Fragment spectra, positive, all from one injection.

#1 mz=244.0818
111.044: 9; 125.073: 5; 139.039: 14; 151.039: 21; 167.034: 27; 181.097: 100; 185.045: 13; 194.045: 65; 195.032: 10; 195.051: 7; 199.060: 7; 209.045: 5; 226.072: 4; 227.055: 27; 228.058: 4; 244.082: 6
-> The ion is C10H14NO6+. Confidence 1.00. Retention 0.5 min.
Peaks:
  111.044 C6H7O2+ (loss of C4H7NO4)
  139.039 C7H7O3+ (loss of C3H7NO3)
  151.039 C8H7O3+ (loss of C2H7NO3)
  167.034 C8H7O4+ (loss of C2H7NO2)
  185.045 C8H9O5+ (loss of C2H5NO)
  194.045 C9H8NO4+ (loss of CH6O2)
  199.060 C9H11O5+ (loss of CH3NO)
  209.045 C10H9O5+ (loss of H2O + NH3)
  226.072 C10H12NO5+ (loss of H2O)
  227.055 C10H11O6+ (loss of NH3)
  244.082 C10H14NO6+ (precursor)

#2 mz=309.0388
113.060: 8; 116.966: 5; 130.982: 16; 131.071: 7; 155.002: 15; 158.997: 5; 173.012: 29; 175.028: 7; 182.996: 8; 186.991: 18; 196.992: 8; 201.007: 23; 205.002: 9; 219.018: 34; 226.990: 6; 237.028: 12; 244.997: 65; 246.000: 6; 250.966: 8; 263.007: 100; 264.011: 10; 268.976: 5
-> By mass alone: 131.071 C6H11O3+, 113.060 C6H9O2+. No confident formula. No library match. Retention 0.6 min.

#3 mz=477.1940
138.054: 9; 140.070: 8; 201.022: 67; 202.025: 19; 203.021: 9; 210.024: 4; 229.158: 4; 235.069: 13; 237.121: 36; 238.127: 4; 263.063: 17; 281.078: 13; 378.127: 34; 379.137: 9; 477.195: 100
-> Likely formula C20H30N4O8 ([M+Na]+, ion C20H30N4NaO8+). This scan alone may not settle the call. Confidence 0.79. Retention 1.7 min.
Ranked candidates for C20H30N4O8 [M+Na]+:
  15% CC(C)C(NC(=O)C1CCCN1C(=O)C(CCC(=O)O)NC(=O)C1CCC(=O)N1)C(=O)O (in silico)
  85% other
Peaks:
  138.054 C7H8NO2+
  140.070 C5H8N4O+•
  210.024 C5H8NO8+
  229.158 C16H21O+
  237.121 C10H18N2NaO3+
  378.127 C15H21N3NaO7+ (loss of C5H9NO)
  477.195 C20H30N4NaO8+ (precursor)

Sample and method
Organism or sample type: Zea mays
Instrument: Q-Exactive
Preparation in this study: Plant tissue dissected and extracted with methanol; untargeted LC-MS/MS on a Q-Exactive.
Treatment: untreated control
Material: corn plant tissue
Extract: methanol
Title: Corn-Bacillus Interaction V
Tags: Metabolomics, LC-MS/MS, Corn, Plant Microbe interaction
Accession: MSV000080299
